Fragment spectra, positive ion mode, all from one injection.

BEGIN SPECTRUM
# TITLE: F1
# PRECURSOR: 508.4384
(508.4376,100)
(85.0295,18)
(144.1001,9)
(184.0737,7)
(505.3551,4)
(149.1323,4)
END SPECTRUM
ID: Small ions: 149.1323 C11H17+, 85.0295 C4H5O2+. Observed at 9.0 min.

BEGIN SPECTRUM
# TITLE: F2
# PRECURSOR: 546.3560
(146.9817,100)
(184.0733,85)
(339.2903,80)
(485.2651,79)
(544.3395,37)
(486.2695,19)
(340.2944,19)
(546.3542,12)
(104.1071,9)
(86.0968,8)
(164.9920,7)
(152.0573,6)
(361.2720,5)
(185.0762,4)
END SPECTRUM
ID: Ion formula C28H53NO7P+; adduct and structure open. Observed at 7.1 min.

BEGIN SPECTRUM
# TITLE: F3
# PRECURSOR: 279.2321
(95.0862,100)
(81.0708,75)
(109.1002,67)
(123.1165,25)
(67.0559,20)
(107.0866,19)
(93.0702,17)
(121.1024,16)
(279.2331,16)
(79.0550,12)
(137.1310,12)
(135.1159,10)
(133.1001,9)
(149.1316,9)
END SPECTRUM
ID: Probably FA 18:3, C18H30O2, as [M+H]+. Estimated probability 0.82. Observed at 8.2 min.
Peak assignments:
279.2331: C18H31O2+ (precursor)
149.1316: C11H17+
135.1159: C10H15+
123.1165: C9H15+
121.1024: C9H13+
109.1002: C8H13+
107.0866: C8H11+
95.0862: C7H11+
93.0702: C7H9+
81.0708: C6H9+
79.0550: C6H7+

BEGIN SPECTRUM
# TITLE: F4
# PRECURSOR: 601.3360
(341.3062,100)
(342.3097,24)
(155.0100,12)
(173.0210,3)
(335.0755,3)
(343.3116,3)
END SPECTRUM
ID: Probably LPI 18:0, C27H53O12P, as [M+H]+. Estimated probability 0.78. Observed at 7.4 min.
Peak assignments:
341.3062: C21H41O3+
155.0100: C3H8O5P+

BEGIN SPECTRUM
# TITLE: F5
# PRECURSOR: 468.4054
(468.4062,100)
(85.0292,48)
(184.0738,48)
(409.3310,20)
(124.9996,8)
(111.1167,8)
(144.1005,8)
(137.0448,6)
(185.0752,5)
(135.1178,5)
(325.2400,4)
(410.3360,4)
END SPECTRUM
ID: Precursor loses C3H9N to 409.3310. Small ions: 135.1178 C10H15+, 111.1167 C8H15+, 85.0292 C4H5O2+. Observed at 8.3 min.

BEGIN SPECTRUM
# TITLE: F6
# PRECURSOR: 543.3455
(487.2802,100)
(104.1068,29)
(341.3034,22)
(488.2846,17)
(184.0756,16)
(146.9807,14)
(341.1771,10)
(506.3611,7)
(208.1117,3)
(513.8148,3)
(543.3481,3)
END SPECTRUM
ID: A weak lead: LPS 18:0, C24H48NO9P, [M+NH4]+. Another ion of the same compound would help confirm this. Estimated probability 0.54. Observed at 7.7 min.
Peak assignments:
487.2802: C20H44N2O9P+ loss of C4H8
341.3034: C21H41O3+
146.9807: C3HNO6+•
104.1068: C5H14NO+

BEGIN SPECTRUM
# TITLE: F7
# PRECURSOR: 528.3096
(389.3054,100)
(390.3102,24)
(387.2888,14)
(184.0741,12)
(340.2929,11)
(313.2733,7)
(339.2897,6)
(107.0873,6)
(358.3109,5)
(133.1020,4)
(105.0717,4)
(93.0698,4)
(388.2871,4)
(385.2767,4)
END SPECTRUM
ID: Ion formula probably C27H47NO7P+. Class: Glycerophospholipids. Estimated probability 0.68. Observed at 7.1 min.
Peak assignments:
389.3054: C25H41O3+
388.2871: C24H38NO3+
387.2888: C25H39O3+
358.3109: C24H40NO+
339.2897: C21H39O3+
313.2733: C19H37O3+
133.1020: C10H13+
93.0698: C7H9+

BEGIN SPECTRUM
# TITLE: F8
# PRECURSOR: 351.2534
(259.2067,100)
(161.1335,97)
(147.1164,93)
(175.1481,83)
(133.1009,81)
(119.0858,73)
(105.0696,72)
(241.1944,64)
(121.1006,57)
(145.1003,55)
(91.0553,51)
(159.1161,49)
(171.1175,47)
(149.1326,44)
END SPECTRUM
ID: Probably MG 18:4, C21H34O4, as [M+H]+. Estimated probability 0.70. Observed at 7.4 min.
Peak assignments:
259.2067: C18H27O+ loss of C3H8O3
241.1944: C18H25+
175.1481: C13H19+
171.1175: C13H15+
161.1335: C12H17+
159.1161: C12H15+
149.1326: C11H17+
147.1164: C11H15+
145.1003: C11H13+
133.1009: C10H13+
121.1006: C9H13+
119.0858: C9H11+
105.0696: C8H9+
91.0553: C7H7+

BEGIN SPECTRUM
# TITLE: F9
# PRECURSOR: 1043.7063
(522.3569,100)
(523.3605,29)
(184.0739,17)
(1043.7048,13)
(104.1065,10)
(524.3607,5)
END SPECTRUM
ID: Ion formula C52H105N2O14P2+; adduct and structure open. Some main peaks are unassigned, so the spectrum may be mixed. Observed at 7.2 min.

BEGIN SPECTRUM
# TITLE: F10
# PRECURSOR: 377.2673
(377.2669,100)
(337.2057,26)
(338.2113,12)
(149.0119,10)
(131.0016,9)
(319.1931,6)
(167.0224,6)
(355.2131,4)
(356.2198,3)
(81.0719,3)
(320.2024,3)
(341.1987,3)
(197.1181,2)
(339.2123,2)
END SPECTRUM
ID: Ion formula C21H38NaO4+; adduct and structure open. Another ion of the same compound would help confirm this. Observed at 8.1 min.

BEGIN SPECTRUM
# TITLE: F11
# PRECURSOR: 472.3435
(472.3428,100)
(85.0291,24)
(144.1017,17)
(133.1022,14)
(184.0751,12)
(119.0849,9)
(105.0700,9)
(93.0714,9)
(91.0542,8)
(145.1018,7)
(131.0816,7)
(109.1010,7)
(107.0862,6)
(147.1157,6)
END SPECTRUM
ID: Small ions: 145.1018 C11H13+, 133.1022 C10H13+, 109.1010 C8H13+, 107.0862 C8H11+, 105.0700 C8H9+, 91.0542 C7H7+, 85.0291 C4H5O2+. Possible markers: 91.0542 (benzyl or tropylium). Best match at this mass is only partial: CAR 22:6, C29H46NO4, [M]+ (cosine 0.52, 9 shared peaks). Observed at 7.1 min.

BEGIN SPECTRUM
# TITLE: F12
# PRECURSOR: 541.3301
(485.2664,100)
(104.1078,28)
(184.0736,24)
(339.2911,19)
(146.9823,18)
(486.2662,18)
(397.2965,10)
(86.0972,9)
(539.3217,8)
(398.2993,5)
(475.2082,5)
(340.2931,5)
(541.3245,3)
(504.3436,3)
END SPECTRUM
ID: Precursor loses C4H8 to 485.2664. Small ions: 104.1078 C5H14NO+, 86.0972 C5H12N+. Possible markers: 104.1078 (choline). Observed at 7.2 min.

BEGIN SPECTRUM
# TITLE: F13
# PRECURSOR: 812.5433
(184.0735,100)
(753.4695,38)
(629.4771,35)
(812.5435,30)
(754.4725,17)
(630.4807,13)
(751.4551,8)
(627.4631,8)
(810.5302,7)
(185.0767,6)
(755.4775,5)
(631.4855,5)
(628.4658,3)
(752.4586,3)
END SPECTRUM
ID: Ion formula probably C42H80NNaO10P+. Class: Glycerophospholipids. Estimated probability 0.62. Observed at 8.9 min.
Peak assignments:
812.5435: C42H80NNaO10P+ (precursor)
753.4695: C39H71NaO10P+ loss of C3H9N

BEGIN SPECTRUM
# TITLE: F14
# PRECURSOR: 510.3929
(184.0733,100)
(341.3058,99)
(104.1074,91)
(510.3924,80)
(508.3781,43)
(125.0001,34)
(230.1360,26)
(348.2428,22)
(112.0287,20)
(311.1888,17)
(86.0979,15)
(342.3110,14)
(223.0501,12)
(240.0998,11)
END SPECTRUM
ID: A weak lead: LPC O-18:0, C26H56NO6P, [M+H]+. Estimated probability 0.67. Observed at 7.8 min.
Peak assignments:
510.3924: C26H57NO6P+ (precursor)
341.3058: C21H41O3+
240.0998: C8H19NO5P+
125.0001: C2H6O4P+
104.1074: C5H14NO+

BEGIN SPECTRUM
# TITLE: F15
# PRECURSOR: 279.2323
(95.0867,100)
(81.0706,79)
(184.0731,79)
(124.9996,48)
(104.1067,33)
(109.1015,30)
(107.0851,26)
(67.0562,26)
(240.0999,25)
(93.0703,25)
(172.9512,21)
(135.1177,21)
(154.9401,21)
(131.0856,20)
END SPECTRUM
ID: Small ions: 135.1177 C10H15+, 109.1015 C8H13+, 107.0851 C8H11+, 95.0867 C7H11+, 93.0703 C7H9+, 81.0706 C6H9+. Observed at 7.1 min.

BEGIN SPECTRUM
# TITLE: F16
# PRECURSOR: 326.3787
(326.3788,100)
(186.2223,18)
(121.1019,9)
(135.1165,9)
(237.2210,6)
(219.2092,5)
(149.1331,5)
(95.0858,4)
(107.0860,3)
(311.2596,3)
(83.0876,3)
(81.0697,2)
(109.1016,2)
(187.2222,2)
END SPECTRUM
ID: [M]+ of C22H48N; a weak lead is Didecyl-dimethylammonium, CCCCCCCCCC[N+](C)(C)CCCCCCCCCC or something close to it. Observed at 7.9 min.

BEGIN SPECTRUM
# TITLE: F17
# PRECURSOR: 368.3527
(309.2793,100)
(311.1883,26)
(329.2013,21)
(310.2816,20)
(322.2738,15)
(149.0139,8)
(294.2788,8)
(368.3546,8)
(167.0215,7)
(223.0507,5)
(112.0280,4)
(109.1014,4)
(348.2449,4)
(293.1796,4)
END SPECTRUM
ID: A weak lead: FA 18:1 ester of choline, C23H46NO2, [M]+. Estimated probability 0.58. Observed at 7.9 min.
Peak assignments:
368.3546: C23H46NO2+ (precursor)
309.2793: C20H37O2+ loss of C3H9N
294.2788: C19H36NO+ loss of C4H10O
109.1014: C8H13+

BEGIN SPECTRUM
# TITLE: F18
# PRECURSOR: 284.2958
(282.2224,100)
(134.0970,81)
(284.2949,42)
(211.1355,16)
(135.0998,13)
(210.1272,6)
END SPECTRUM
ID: Ion formula probably C18H38NO+. Observed at 8.8 min.

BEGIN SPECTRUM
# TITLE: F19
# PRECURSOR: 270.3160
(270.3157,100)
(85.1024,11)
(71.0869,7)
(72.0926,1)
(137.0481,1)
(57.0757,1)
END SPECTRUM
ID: Ion formula C18H40N+; adduct and structure open. A better scan would help confirm this. Observed at 7.8 min.

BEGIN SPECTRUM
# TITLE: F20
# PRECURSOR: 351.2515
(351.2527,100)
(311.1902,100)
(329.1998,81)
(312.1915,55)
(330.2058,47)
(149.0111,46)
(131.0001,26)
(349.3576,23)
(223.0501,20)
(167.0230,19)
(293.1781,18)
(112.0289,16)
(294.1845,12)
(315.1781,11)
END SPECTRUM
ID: Ion formula probably C21H35O4+. A better scan would help confirm this. Some main peaks are unassigned, so the spectrum may be mixed. Observed at 7.9 min.

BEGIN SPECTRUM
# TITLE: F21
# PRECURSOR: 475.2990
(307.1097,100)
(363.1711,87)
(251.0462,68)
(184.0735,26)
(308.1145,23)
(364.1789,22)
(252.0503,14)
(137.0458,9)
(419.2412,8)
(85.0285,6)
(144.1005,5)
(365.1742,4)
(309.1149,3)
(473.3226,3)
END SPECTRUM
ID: Likely formula C28H43O4P ([M+H]+, ion C28H44O4P+). Class: Organic phosphoric acids and derivatives. Estimated probability 0.89. Observed at 8.3 min.
Peak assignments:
364.1789: C20H29O4P+•
363.1711: C20H28O4P+
307.1097: C16H20O4P+
251.0462: C12H12O4P+
Possible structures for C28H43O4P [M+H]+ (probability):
0.30 bis(2,4-ditert-butylphenyl) hydrogen phosphate, CC(C)(C)c1ccc(OP(=O)(O)Oc2ccc(C(C)(C)C)cc2C(C)(C)C)c(C(C)(C)C)c1
0.07 bis(2,6-ditert-butylphenyl) hydrogen phosphate, CC(C)(C)c1cccc(C(C)(C)C)c1OP(=O)(O)Oc1c(C(C)(C)C)cccc1C(C)(C)C
0.04 CC(C)(C)CC(C)(C)c1ccc(OP(=O)(O)Oc2ccc(C(C)(C)CC(C)(C)C)cc2)cc1
0.03 bis(3,5-ditert-butylphenyl) hydrogen phosphate, CC(C)(C)c1cc(OP(=O)(O)Oc2cc(C(C)(C)C)cc(C(C)(C)C)c2)cc(C(C)(C)C)c1
0.56 none of these

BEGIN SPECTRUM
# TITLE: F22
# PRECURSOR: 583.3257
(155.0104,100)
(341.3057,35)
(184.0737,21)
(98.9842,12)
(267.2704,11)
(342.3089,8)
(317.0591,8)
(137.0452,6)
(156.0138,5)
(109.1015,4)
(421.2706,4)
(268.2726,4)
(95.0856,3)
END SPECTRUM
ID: Probably LPI 18:0, C27H53O12P, as [M+H-H2O]+. Estimated probability 0.76. Observed at 7.4 min.
Peak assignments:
341.3057: C21H41O3+
267.2704: C18H35O+
155.0104: C3H8O5P+
137.0452: C4H9O5+
109.1015: C8H13+
98.9842: H4O4P+

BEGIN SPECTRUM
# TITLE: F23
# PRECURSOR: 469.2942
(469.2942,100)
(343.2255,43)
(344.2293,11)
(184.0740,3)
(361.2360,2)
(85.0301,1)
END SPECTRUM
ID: Ion formula probably C27H42NaO5+. Estimated probability 0.66. Observed at 8.4 min.
Possible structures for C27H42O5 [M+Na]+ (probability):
0.10 CC(C)CCCC(C)C1CCC2C(=CC(=O)OC3(C)CCC(O)CC3=O)C(=O)CCC21C
0.04 trihydroxy-24-oxocalciol, C=C1C(=CC=C2CCCC3(C)C2CCC3C(C)CC(O)C(=O)C(C)(C)O)CC(O)CC1O
0.86 none of these

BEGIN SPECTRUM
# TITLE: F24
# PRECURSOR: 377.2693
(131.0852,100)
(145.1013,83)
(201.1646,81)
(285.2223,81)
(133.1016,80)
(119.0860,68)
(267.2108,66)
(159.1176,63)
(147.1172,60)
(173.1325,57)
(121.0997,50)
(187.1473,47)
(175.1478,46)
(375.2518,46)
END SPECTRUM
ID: Ion formula probably C23H37O4+. Estimated probability 0.79. Observed at 7.7 min.
Peak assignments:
285.2223: C20H29O+ loss of C3H8O3
267.2108: C20H27+
201.1646: C15H21+
187.1473: C14H19+
175.1478: C13H19+
173.1325: C13H17+
159.1176: C12H15+
147.1172: C11H15+
145.1013: C11H13+
133.1016: C10H13+
131.0852: C10H11+
119.0860: C9H11+

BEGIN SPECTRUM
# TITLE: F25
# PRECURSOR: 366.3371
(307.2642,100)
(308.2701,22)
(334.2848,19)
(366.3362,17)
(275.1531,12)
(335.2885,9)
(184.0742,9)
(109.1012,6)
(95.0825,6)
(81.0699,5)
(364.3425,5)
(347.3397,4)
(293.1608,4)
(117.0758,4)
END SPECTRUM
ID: Likely formula C23H44NO2 ([M]+, ion C23H44NO2+). Estimated probability 0.87. Observed at 7.5 min.
Peak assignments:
366.3362: C23H44NO2+ (precursor)
334.2848: C22H38O2+•
307.2642: C20H35O2+ loss of C3H9N
109.1012: C8H13+
81.0699: C6H9+

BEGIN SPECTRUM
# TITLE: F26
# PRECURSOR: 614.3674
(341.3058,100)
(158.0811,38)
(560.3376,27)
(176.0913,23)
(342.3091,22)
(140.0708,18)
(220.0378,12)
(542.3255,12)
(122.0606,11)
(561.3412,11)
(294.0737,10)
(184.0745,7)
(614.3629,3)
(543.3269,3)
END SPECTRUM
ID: Precursor loses 3 H2O to 560.3376. Small ions: 122.0606 C7H8NO+. Observed at 7.5 min.

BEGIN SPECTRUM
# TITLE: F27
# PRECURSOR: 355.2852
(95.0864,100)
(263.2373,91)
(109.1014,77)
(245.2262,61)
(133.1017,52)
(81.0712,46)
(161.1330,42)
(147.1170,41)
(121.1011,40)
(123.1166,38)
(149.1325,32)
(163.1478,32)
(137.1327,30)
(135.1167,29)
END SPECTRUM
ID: Likely formula C21H38O4 ([M+H]+, ion C21H39O4+). Estimated probability 0.95. Observed at 8.2 min.
Peak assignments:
263.2373: C18H31O+ loss of C3H8O3
245.2262: C18H29+
163.1478: C12H19+
161.1330: C12H17+
149.1325: C11H17+
147.1170: C11H15+
137.1327: C10H17+
135.1167: C10H15+
133.1017: C10H13+
123.1166: C9H15+
121.1011: C9H13+
109.1014: C8H13+
95.0864: C7H11+

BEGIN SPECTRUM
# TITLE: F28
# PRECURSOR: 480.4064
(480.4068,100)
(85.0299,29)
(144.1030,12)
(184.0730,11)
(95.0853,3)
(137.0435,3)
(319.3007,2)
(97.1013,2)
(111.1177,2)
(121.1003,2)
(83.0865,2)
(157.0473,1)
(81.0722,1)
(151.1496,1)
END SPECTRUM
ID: Small ions: 144.1030 C7H14NO2+, 111.1177 C8H15+, 97.1013 C7H13+, 95.0853 C7H11+, 83.0865 C6H11+. Observed at 8.3 min.

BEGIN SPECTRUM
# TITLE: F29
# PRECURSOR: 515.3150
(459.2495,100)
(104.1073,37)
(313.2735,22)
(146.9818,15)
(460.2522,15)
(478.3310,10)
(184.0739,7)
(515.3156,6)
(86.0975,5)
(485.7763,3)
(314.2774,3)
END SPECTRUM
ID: Precursor loses C4H8 to 459.2495. Small ions: 104.1073 C5H14NO+, 86.0975 C5H12N+. Possible markers: 104.1073 (choline). Observed at 7.0 min.

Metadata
Source given for the study: food metagenome
MS platform: maXis
Sample: method: C18 reverse phase UHPLC, ESI positive, Bruker maXis impact HD; setting: solid material, frozen; material: Trout_raw; extract: ethanol-water (19:1)
Data set: GFOP - Food - Beverage - Data set 1
